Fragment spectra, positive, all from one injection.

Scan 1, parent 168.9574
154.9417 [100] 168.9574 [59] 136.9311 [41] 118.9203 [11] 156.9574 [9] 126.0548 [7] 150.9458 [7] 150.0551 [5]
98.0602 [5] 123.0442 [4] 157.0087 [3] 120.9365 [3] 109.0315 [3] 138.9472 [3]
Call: Likely metal adduct ion. Confidence 0.84. Retention time: 5.4 min.

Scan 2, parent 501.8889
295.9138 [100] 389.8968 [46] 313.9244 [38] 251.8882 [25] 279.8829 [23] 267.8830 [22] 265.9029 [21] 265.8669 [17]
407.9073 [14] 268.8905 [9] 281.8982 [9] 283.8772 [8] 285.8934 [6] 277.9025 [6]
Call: Likely inorganic or metal-containing ion. Confidence 0.80. Retention time: 5.4 min.

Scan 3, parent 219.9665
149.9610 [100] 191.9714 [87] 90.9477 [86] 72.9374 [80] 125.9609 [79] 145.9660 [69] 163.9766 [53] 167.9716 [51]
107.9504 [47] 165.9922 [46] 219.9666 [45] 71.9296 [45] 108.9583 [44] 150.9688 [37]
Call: Likely inorganic or metal-containing ion. Confidence 0.80. Retention time: 6.0 min.

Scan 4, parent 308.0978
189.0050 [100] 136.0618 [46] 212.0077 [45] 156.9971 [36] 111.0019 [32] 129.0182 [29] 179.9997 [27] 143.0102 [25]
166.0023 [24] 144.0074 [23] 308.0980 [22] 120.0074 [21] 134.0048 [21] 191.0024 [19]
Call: The ion is C11H18NO9+. A better scan would help confirm this. Retention time: 5.9 min.

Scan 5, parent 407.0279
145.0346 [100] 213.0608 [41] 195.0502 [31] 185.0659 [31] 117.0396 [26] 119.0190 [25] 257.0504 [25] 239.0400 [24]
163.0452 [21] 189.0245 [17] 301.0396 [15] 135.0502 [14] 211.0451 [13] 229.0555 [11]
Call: No confident match or formula. Retention time: 5.8 min.

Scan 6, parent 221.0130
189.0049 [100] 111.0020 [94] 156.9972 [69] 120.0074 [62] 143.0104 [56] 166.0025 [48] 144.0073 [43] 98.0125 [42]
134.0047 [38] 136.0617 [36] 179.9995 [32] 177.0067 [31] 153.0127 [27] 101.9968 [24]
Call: Likely calcium adduct ion: CaC6H12NO3Cl+. Confidence 0.60. Retention time: 5.9 min.

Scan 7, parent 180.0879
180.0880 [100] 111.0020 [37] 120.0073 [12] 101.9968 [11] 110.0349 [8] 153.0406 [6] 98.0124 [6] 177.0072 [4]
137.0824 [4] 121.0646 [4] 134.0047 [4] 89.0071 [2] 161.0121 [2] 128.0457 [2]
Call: Precursor loses HNCO to 137.0824. Best ion formula, uncertain: C7H10N5O+. Retention time: 6.0 min.

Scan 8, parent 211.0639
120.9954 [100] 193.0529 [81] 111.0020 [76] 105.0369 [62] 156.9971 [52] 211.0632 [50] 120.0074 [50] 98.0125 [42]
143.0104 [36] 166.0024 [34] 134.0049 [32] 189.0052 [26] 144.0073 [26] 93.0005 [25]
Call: Precursor loses H2O to 193.0529. The ion is C7H15O5S+. A better scan would help confirm this. Retention time: 5.8 min.

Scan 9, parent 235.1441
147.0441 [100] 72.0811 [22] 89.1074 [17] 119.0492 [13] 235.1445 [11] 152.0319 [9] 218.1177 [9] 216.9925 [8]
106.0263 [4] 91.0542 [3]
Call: Likely Coumaroyl putrescin, NCCCCNC(=O)C=Cc1ccc(O)cc1 or a close isomer (C13H18N2O2, [M+H]+). Confidence 0.83. Retention time: 5.8 min.
Possible structures for C13H18N2O2 [M+H]+ (probability): Coumaroyl putrescin, NCCCCNC(=O)C=Cc1ccc(O)cc1, p=0.44; something else, p=0.56

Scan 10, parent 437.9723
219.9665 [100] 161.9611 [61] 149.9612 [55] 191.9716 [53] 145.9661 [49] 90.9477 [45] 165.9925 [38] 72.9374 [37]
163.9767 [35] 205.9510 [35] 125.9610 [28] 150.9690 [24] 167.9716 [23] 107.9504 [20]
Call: Likely inorganic or metal-containing ion. Confidence 0.80. Retention time: 5.5 min.

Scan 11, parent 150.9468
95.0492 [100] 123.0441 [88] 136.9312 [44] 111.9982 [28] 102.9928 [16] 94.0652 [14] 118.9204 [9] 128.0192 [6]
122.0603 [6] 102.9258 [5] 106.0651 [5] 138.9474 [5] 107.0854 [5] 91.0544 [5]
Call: Unassigned. Retention time: 5.5 min.

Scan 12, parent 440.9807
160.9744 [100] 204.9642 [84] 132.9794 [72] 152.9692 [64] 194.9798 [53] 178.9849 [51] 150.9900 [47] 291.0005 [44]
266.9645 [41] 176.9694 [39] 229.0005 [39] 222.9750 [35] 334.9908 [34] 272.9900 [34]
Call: Likely inorganic or metal-containing ion. Confidence 0.80. Retention time: 5.7 min.

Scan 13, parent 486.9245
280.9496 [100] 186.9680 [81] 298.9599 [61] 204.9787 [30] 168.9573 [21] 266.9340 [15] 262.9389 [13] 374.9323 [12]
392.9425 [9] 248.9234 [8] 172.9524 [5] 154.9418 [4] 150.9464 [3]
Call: Likely inorganic or metal-containing ion. Confidence 0.80. Retention time: 5.4 min.

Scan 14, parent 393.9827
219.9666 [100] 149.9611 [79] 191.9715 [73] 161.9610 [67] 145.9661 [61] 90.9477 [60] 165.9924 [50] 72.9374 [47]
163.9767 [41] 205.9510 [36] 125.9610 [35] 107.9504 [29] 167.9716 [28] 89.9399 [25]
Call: Likely inorganic or metal-containing ion. Confidence 0.80. Retention time: 5.7 min.

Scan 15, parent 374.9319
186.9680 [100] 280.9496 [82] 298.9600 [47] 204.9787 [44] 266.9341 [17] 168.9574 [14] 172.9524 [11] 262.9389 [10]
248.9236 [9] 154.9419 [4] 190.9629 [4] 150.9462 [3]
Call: Likely inorganic or metal-containing ion. Confidence 0.80. Retention time: 5.4 min.

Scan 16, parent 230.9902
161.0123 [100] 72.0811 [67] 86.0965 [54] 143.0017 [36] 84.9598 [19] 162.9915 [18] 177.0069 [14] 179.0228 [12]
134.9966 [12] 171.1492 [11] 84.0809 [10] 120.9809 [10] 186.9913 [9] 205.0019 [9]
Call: Unassigned. Retention time: 5.7 min.

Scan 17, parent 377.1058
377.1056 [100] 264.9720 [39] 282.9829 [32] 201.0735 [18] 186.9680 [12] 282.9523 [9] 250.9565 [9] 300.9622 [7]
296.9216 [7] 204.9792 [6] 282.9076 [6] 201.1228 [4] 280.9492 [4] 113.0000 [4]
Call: Precursor loses C6H8O6 to 201.0735. Best ion formula, uncertain: C13H22NaO11+. A better scan would help confirm this. Retention time: 5.4 min.

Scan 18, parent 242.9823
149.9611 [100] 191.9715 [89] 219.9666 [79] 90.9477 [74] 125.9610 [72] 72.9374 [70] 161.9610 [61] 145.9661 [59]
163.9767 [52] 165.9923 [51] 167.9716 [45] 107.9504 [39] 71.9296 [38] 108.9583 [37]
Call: Likely inorganic or metal-containing ion. Confidence 0.80. Retention time: 5.9 min.

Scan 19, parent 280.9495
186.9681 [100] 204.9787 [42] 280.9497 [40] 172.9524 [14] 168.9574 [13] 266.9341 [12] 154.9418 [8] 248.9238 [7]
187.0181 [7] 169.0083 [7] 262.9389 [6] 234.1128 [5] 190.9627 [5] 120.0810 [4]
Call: Likely inorganic or metal-containing ion. Confidence 0.80. Retention time: 5.4 min.

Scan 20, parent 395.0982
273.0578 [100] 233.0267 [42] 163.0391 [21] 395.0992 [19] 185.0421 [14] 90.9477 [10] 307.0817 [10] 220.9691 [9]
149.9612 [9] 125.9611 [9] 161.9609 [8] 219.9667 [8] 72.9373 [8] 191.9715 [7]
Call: Best ion formula, uncertain: C13H24NaO10S+. A better scan would help confirm this. Confidence 0.71. Retention time: 5.8 min.

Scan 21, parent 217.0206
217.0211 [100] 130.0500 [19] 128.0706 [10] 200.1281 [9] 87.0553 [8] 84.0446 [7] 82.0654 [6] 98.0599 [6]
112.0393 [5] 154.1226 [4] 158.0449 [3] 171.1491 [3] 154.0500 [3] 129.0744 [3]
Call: No annotation. Retention time: 5.6 min.

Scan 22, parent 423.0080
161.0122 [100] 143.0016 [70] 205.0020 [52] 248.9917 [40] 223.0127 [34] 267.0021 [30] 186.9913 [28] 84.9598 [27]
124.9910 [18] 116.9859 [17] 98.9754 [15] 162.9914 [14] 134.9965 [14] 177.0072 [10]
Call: Likely metal adduct ion. Confidence 0.62. Retention time: 5.6 min.

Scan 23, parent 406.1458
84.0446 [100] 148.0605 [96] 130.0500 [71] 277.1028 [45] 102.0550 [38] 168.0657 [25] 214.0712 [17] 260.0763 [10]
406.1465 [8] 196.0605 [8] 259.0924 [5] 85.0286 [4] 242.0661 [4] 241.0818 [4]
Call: Precursor loses C5H7NO3 to 277.1028. [M+H]+ of C15H23N3O10; best candidate, uncertain: H-gamma-Glu-gamma-Glu-Glu-OH, NC(CCC(=O)NC(CCC(=O)NC(CCC(=O)O)C(=O)O)C(=O)O)C(=O)O. Class: Carboxylic acids and derivatives. Confidence 0.55. Retention time: 5.4 min.
Possible structures for C15H23N3O10 [M+H]+ (probability): H-gamma-Glu-gamma-Glu-Glu-OH, NC(CCC(=O)NC(CCC(=O)NC(CCC(=O)O)C(=O)O)C(=O)O)C(=O)O, p=0.55; H-Glu-Glu-Glu-OH, NC(CCC(=O)O)C(=O)NC(CCC(=O)O)C(=O)NC(CCC(=O)O)C(=O)O, p=0.06; NC(CCC(=O)NC(CCC(=O)O)C(=O)NC(CCC(=O)O)C(=O)O)C(=O)O, p=0.05; NC(CCC(=O)O)C(=O)NC(CCC(=O)NC(CCC(=O)O)C(=O)O)C(=O)O, p=0.03; something else, p=0.31

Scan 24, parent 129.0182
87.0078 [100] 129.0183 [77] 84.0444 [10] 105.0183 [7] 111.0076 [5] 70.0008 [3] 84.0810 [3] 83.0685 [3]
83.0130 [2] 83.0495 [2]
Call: Precursor loses C2H2O to 87.0078. Best ion formula, uncertain: C5H5O4+. Confidence 0.79. Retention time: 5.5 min.
Possible structures (probability): 2-methylidene-1,3-dioxane-4,6-dione, C=C1OC(=O)CC(=O)O1 as [M+H]+, p=0.04; Acetonedicarboxylic acid, O=C(O)CC(=O)CC(=O)O as [M+H-H2O]+, p=0.04; 3-acetyloxy-3-oxopropanoic acid, CC(=O)OC(=O)CC(=O)O as [M+H-H2O]+, p=0.04; 1,4-dioxepine-5,7-dione, O=C1CC(=O)OC=CO1 as [M+H]+, p=0.03; something else, p=0.85

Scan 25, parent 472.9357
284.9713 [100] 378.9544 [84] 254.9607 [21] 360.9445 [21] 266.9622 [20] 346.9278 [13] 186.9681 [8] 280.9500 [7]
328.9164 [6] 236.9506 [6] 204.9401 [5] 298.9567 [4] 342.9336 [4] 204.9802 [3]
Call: Likely inorganic or metal-containing ion. Confidence 0.80. Retention time: 5.5 min.

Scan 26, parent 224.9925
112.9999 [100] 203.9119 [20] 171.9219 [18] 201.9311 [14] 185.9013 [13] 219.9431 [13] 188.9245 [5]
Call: Likely inorganic or metal-containing ion. Confidence 0.80. Retention time: 5.4 min.

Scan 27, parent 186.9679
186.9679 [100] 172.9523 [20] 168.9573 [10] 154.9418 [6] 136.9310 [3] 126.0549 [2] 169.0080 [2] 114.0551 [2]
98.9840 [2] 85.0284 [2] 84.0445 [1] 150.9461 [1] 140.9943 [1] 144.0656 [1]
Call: Likely iron adduct ion: FeC3H5N3O3+. Confidence 0.80. Retention time: 5.4 min.

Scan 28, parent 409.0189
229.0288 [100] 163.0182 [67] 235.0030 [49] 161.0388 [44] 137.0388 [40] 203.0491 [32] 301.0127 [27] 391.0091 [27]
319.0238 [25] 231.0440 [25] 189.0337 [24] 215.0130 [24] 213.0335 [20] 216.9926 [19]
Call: Likely metal adduct ion. Confidence 0.76. Retention time: 5.7 min.

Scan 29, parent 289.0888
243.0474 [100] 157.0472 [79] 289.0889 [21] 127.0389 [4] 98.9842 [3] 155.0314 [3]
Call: Precursor loses C2H6O to 243.0474, C5H8O4 to 157.0472. Likely formula C10H18O8 ([M+Na]+, ion C10H18NaO8+). Confidence 0.78. Retention time: 5.6 min.

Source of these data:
Sample origin: Solanum lycopersicum
Acquired on: Q Exactive
Sample: material: Leaves; extract: methanol-water (1:1); method: Scherzo column, positive ESI, Q Exactive
Title: Tomato Endophyte Positive Mode
